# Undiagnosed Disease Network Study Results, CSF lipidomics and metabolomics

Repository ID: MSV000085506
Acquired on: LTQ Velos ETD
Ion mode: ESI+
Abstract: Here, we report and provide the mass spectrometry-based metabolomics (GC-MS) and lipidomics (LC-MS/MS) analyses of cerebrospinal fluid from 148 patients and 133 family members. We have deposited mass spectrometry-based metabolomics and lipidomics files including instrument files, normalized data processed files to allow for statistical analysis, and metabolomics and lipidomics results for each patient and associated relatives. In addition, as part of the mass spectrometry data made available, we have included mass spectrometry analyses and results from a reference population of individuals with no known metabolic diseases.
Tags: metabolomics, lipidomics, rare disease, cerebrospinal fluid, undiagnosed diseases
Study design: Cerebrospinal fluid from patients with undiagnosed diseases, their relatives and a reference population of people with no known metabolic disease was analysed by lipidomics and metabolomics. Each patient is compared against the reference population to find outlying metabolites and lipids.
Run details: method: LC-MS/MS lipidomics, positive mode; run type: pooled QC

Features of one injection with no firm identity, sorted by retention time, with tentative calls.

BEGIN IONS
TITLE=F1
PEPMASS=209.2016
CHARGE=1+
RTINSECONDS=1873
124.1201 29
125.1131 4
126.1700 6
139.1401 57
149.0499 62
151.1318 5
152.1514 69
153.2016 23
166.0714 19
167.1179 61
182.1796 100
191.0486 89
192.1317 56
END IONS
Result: Reads as siloxane background ion. A better scan would help confirm this. (p = 0.93)

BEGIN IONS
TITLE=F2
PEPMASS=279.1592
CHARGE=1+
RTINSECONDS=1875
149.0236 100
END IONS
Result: C16H23O4+; most likely C16H22O4 as [M+H]+. No structure assigned. Likely class: Benzene and substituted derivatives. (p = 0.78).
Structure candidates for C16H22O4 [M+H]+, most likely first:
  Dibutyl phthalate, CCCCOC(=O)c1ccccc1C(=O)OCCCC (30%)
  Diisobutyl phthalate, CC(C)COC(=O)c1ccccc1C(=O)OCC(C)C (7%)
  Octyl hydrogen phthalate, CCCCCCCCOC(=O)c1ccccc1C(=O)O (7%)
  not listed (56%)
Assigned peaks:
  m/z 149.0236 C8H5O3+ (C8H18O lost)

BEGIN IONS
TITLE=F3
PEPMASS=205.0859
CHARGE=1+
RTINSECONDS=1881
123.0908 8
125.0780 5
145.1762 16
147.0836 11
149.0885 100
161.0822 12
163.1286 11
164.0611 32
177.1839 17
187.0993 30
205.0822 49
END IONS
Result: Best ion formula, uncertain: C12H13O3+. A better scan would help confirm this. Some main peaks are unassigned, so the spectrum may be mixed.

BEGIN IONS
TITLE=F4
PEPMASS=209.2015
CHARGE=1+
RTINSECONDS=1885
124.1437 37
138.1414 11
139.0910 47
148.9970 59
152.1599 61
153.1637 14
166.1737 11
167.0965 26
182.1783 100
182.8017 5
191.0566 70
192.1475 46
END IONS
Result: Best ion formula, uncertain: C13H25N2+.

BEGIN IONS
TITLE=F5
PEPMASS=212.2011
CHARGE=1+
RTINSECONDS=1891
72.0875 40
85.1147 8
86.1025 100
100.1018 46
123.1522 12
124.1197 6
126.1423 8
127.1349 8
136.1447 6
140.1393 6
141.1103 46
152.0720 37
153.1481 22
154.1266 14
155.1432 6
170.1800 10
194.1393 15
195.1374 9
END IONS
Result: Best ion formula, uncertain: C13H26NO+. Some main peaks are unassigned, so the spectrum may be mixed.

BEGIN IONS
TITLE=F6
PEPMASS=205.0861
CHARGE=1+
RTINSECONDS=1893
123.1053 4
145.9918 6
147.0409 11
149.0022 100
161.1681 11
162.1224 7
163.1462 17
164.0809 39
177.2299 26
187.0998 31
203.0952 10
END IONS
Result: Ion formula C12H13O3+; adduct and structure open. A better scan would help confirm this. Some main peaks are unassigned, so the spectrum may be mixed.

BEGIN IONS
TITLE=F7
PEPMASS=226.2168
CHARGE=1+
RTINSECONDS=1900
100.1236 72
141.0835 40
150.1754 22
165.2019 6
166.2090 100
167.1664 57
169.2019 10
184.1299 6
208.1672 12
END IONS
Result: Best ion formula, uncertain: C14H28NO+. A better scan would help confirm this.

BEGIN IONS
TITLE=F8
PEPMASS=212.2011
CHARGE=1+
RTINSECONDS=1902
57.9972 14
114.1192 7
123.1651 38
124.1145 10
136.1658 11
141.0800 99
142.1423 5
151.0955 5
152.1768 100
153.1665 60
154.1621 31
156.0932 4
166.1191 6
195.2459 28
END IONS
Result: Best ion formula, uncertain: C13H26NO+.

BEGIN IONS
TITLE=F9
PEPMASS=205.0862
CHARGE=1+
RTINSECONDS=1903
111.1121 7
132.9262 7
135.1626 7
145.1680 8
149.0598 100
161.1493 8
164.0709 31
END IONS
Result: Best ion formula, uncertain: C12H13O3+. (p = 0.79).
Assigned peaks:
  m/z 149.0598 C9H9O2+ (C3H4O lost)

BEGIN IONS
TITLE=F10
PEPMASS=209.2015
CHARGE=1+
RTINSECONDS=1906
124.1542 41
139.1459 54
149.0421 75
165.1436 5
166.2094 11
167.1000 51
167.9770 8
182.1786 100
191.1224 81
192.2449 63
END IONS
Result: Best ion formula, uncertain: C13H25N2+. A better scan would help confirm this.

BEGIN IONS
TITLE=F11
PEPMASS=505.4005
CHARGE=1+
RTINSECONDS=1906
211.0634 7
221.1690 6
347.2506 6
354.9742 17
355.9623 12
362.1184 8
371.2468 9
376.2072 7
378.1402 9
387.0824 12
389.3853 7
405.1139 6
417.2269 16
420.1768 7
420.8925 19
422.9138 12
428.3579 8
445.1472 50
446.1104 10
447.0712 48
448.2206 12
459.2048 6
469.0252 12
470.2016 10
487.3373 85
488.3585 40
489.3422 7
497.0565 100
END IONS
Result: Best ion formula, uncertain: C30H53N2O4+. A better scan would help confirm this.

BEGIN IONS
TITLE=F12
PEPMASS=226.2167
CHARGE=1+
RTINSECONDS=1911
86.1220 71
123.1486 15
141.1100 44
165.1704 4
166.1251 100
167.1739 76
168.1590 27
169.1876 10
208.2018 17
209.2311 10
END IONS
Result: Best ion formula, uncertain: C14H28NO+. A better scan would help confirm this. Some main peaks are unassigned, so the spectrum may be mixed.

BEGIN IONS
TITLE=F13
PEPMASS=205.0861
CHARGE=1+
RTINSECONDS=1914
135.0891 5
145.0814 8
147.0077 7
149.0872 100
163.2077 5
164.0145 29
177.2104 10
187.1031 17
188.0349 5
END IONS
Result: Ion formula C12H13O3+; adduct and structure open. A better scan would help confirm this. Some main peaks are unassigned, so the spectrum may be mixed.

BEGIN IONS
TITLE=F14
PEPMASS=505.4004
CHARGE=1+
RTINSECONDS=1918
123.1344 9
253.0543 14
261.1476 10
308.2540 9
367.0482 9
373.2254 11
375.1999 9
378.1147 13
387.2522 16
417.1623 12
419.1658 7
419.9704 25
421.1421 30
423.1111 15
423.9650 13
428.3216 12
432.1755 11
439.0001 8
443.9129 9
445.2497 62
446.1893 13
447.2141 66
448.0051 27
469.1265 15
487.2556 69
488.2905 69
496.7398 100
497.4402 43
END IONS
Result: Best ion formula, uncertain: C30H53N2O4+. A better scan would help confirm this. Some main peaks are unassigned, so the spectrum may be mixed.

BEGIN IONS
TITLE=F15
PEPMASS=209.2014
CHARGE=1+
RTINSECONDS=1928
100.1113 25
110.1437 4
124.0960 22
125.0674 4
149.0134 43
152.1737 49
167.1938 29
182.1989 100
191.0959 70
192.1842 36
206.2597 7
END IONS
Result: Best ion formula, uncertain: C13H25N2+. A better scan would help confirm this.

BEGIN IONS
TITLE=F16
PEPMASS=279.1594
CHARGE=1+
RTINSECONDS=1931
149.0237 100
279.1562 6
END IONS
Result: C16H23O4+; most likely C16H22O4 as [M+H]+. No structure assigned. Likely class: Benzene and substituted derivatives. (p = 0.88).
Structure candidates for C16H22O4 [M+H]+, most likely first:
  Diisobutyl phthalate, CC(C)COC(=O)c1ccccc1C(=O)OCC(C)C (30%)
  Dibutyl phthalate, CCCCOC(=O)c1ccccc1C(=O)OCCCC (7%)
  Octyl hydrogen phthalate, CCCCCCCCOC(=O)c1ccccc1C(=O)O (6%)
  not listed (57%)
Assigned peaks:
  m/z 279.1562 C16H23O4+ precursor
  m/z 149.0237 C8H5O3+ (C8H18O lost)

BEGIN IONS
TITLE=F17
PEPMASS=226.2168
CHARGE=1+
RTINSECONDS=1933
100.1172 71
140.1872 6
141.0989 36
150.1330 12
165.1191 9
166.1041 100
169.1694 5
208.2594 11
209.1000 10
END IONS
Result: Best ion formula, uncertain: C14H28NO+. A better scan would help confirm this.

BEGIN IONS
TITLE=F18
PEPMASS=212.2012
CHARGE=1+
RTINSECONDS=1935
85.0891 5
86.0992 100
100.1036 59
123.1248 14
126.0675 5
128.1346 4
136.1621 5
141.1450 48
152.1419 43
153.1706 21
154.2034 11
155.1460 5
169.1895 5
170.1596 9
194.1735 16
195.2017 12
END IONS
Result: Best ion formula, uncertain: C13H26NO+. A better scan would help confirm this. Some main peaks are unassigned, so the spectrum may be mixed.

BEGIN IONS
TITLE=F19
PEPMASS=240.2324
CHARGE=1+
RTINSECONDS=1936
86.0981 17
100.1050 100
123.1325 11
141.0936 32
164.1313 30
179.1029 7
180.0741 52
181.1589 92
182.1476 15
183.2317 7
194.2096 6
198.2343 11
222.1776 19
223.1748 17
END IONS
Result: Best ion formula, uncertain: C15H30NO+. A better scan would help confirm this.
